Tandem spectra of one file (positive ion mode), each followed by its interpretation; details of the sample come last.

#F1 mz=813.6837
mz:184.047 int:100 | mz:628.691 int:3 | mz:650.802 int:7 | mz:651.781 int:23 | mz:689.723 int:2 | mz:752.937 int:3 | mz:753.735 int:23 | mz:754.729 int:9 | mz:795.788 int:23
Ion formula probably C47H94N2O6P+. This scan alone may not settle the call. RT = 3723 s

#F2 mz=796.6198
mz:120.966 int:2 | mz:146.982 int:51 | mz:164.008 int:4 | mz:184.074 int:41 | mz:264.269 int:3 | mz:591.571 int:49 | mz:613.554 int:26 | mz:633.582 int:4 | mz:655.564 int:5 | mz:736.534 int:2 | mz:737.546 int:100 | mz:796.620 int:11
Ion formula probably C44H88NNaO7P+. RT = 3724 s.
Peak assignments: m/z 146.982 C2H5NaO4P+; m/z 164.008 C2H8NNaO4P+; m/z 591.571 C39H75O3+; m/z 737.546 C41H79NaO7P+ (C3H9N lost); m/z 796.620 C44H88NNaO7P+ precursor

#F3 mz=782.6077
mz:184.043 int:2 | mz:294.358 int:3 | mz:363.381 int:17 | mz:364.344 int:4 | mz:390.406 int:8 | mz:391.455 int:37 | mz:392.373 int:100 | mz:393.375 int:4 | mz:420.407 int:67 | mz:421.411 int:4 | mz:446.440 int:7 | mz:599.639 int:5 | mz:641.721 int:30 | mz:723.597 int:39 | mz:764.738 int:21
Ion formula C45H85NO7P+; adduct and structure open. This scan alone may not settle the call. Much of the strong signal is not assigned to this ion. RT = 3726 s

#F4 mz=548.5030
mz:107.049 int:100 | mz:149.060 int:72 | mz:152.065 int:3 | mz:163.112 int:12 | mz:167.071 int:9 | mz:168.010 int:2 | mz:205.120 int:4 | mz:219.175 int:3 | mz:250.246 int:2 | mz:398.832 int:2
[M+NH4]+ of C35H62O3; probably Irganox 1076, CCCCCCCCCCCCCCCCCCOC(=O)CCc1cc(C(C)(C)C)c(O)c(C(C)(C)C)c1 or a near isomer. Likely class: Fatty Acyls. RT = 3729 s.
Peak assignments: m/z 107.049 C7H7O+; m/z 149.060 C9H9O2+; m/z 163.112 C11H15O+; m/z 167.071 C9H11O3+
Candidates for C35H62O3 [M+NH4]+, with the chance of each: Irganox 1076, CCCCCCCCCCCCCCCCCCOC(=O)CCc1cc(C(C)(C)C)c(O)c(C(C)(C)C)c1 (0.81); none of these (0.19)

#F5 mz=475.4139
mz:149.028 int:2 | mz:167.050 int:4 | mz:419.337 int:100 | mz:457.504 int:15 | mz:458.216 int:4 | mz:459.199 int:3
Ion formula probably C31H55O3+. This scan alone may not settle the call. Much of the strong signal is not assigned to this ion. RT = 3734 s

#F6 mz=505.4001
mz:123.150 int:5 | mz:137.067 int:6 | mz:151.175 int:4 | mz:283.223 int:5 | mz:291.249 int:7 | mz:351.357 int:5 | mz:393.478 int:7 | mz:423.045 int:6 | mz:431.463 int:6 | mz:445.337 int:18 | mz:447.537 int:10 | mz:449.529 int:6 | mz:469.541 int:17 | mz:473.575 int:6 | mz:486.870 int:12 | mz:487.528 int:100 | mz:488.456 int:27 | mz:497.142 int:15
Ion formula probably C30H53N2O4+. This scan alone may not settle the call. RT = 3745 s

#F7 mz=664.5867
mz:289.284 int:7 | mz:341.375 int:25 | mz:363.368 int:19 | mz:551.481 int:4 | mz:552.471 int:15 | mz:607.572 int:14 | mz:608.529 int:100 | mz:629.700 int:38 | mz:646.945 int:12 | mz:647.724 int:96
Reads as inorganic or metal-containing ion. RT = 3753 s

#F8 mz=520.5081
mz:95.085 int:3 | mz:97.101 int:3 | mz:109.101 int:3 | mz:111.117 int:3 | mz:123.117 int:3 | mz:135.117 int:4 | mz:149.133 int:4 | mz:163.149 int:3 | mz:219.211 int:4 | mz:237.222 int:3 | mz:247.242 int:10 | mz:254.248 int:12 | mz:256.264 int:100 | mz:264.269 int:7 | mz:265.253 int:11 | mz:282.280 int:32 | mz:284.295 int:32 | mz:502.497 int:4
Tentatively N-hexadecanoyloctadec-9-enamide, CCCCCCCCC=CCCCCCCCC(=O)NC(=O)CCCCCCCCCCCCCCC or a related isomer (C34H65NO2, [M+H]+). RT = 3753 s.
Peak assignments: m/z 247.242 C18H31+; m/z 254.248 C16H32NO+; m/z 256.264 C16H34NO+; m/z 264.269 C18H34N+; m/z 265.253 C18H33O+; m/z 282.280 C18H36NO+; m/z 284.295 C18H38NO+; m/z 502.497 C34H64NO+ (H2O lost)
Candidates for C34H65NO2 [M+H]+, with the chance of each: N-hexadecanoyloctadec-9-enamide, CCCCCCCCC=CCCCCCCCC(=O)NC(=O)CCCCCCCCCCCCCCC (0.61); none of these (0.39)

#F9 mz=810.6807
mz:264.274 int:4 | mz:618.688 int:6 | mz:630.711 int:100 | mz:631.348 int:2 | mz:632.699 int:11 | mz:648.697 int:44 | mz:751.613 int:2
Ion formula C48H92NO8+; adduct and structure open. This scan alone may not settle the call. Much of the strong signal is not assigned to this ion. RT = 3761 s

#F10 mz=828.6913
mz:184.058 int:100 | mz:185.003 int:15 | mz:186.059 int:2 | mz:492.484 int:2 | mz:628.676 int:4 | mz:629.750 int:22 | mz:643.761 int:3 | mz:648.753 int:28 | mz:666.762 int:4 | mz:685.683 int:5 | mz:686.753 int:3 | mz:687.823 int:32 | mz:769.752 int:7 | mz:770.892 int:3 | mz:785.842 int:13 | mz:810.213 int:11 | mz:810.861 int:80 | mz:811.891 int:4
Ion formula probably C48H94NO9+. This scan alone may not settle the call. Much of the strong signal is not assigned to this ion. RT = 3762 s

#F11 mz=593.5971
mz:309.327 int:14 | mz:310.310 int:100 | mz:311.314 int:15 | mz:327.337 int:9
[M+H]+ of C38H76N2O2; probably CCCCCCCCCCCCCCCCCC(=O)NCCNC(=O)CCCCCCCCCCCCCCCCC or a near isomer. RT = 3762 s.
Peak assignments: m/z 309.327 C20H41N2+; m/z 310.310 C20H40NO+; m/z 327.337 C20H43N2O+
Candidates for C38H76N2O2 [M+H]+, with the chance of each: CCCCCCCCCCCCCCCCCC(=O)NCCNC(=O)CCCCCCCCCCCCCCCCC (0.75); none of these (0.25)

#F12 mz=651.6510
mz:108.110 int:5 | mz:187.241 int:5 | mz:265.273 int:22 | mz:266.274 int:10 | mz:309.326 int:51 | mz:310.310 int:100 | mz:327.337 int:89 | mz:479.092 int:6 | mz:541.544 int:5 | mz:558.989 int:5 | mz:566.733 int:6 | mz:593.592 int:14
Reads as inorganic or metal-containing ion. This scan alone may not settle the call. RT = 3764 s

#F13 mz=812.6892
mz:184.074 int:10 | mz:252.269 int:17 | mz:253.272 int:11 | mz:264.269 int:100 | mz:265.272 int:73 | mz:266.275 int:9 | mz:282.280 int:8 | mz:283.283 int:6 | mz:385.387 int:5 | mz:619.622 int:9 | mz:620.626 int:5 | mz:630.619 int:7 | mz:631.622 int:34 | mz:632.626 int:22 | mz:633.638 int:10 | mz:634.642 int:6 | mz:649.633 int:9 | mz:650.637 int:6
Tentatively the lipid PC O-40:1 (C48H96NO7P, [M+H-H2O]+). This ion alone may not settle the call. RT = 3765 s.
Peak assignments: m/z 184.074 C5H15NO4P+; m/z 252.269 C17H34N+; m/z 264.269 C18H34N+; m/z 282.280 C18H36NO+; m/z 630.619 C42H80NO2+

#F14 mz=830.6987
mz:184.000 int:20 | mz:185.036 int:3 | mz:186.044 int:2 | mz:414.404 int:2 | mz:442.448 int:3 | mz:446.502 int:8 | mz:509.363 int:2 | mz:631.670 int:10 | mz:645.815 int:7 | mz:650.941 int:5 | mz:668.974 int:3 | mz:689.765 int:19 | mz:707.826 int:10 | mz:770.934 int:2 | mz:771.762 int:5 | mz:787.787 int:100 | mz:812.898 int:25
Ion formula C48H97NO7P+; adduct and structure open. This scan alone may not settle the call. Much of the strong signal is not assigned to this ion. RT = 3767 s

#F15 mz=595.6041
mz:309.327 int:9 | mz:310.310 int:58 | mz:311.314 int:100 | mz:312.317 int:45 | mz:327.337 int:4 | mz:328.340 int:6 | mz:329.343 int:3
Ion formula probably C38H77N2O2+. The selected precursor is its M+2 isotope peak. RT = 3767 s

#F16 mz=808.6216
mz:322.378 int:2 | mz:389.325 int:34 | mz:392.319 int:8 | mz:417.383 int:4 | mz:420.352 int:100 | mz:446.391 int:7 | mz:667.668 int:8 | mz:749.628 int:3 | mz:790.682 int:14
Ion formula C47H87NO7P+; adduct and structure open. Likely class: Glycerophospholipids. This scan alone may not settle the call. RT = 3774 s

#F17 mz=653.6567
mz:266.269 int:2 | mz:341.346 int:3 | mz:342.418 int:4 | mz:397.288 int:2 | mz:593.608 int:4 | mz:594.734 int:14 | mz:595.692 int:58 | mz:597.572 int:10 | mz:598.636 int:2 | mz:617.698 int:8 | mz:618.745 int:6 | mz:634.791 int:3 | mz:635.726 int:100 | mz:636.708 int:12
Reads as inorganic or metal-containing ion. RT = 3776 s

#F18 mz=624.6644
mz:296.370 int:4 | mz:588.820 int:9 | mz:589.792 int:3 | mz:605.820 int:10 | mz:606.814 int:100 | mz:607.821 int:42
Ion formula C41H86NO2+; adduct and structure open. This scan alone may not settle the call. RT = 3783 s

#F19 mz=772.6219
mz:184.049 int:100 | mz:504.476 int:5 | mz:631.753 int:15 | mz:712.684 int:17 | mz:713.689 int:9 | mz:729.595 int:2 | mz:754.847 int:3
Ion formula probably C44H87NO7P+. This scan alone may not settle the call. RT = 3791 s.
Peak assignments: m/z 504.476 C33H62NO2+

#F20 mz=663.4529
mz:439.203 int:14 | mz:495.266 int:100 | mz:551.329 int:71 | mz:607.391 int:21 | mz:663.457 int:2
[M+H]+ of C42H63O4P; probably Tris(2,4-di-tert-butylphenyl)phosphate, CC(C)(C)c1ccc(OP(=O)(Oc2ccc(C(C)(C)C)cc2C(C)(C)C)Oc2ccc(C(C)(C)C)cc2C(C)(C)C)c(C(C)(C)C)c1 or a near isomer. RT = 3794 s.
Peak assignments: m/z 439.203 C26H32O4P+; m/z 495.266 C30H40O4P+; m/z 551.329 C34H48O4P+; m/z 607.391 C38H56O4P+ (C4H8 lost); m/z 663.457 C42H64O4P+ precursor
Candidates for C42H63O4P [M+H]+, with the chance of each: Tris(2,4-di-tert-butylphenyl)phosphate, CC(C)(C)c1ccc(OP(=O)(Oc2ccc(C(C)(C)C)cc2C(C)(C)C)Oc2ccc(C(C)(C)C)cc2C(C)(C)C)c(C(C)(C)C)c1 (0.40); tris(3,5-ditert-butylphenyl) phosphate, CC(C)(C)c1cc(OP(=O)(Oc2cc(C(C)(C)C)cc(C(C)(C)C)c2)Oc2cc(C(C)(C)C)cc(C(C)(C)C)c2)cc(C(C)(C)C)c1 (0.04); none of these (0.56)

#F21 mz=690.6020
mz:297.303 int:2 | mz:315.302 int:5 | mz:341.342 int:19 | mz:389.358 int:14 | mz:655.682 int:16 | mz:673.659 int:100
Reads as inorganic or metal-containing ion. RT = 3798 s

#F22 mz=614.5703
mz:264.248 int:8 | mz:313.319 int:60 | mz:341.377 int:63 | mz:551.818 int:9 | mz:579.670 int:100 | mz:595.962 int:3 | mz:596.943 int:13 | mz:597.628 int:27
Ion formula probably C37H76NO5+. This scan alone may not settle the call. Much of the strong signal is not assigned to this ion. RT = 3799 s

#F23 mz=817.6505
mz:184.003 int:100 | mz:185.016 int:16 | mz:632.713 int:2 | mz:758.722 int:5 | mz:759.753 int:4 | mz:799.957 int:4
Ion formula probably C48H90NaO8+. This ion alone may not settle the call. Much of the strong signal is not assigned to this ion. RT = 3800 s

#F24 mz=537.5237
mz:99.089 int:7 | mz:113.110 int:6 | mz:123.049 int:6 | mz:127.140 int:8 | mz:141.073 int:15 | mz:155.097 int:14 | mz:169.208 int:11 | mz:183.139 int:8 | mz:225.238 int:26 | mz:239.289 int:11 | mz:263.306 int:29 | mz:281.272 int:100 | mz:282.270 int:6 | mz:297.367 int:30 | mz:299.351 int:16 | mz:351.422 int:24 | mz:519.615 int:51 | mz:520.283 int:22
Ion formula probably C35H69O3+. This ion alone may not settle the call. Much of the strong signal is not assigned to this ion. RT = 3806 s

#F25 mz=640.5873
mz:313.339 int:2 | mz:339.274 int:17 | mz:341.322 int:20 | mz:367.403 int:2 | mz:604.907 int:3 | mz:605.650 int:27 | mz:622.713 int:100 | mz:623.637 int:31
Ion formula probably C39H78NO5+. This scan alone may not settle the call. Much of the strong signal is not assigned to this ion. RT = 3808 s

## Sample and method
Sample origin: Homo sapiens
Instrument: LTQ Orbitrap Velos
Method: lipidomics, positive mode
Time: 12 hours
Material: Calu-3 2B4 cells
Treatment: icMERS-CoV infection
Data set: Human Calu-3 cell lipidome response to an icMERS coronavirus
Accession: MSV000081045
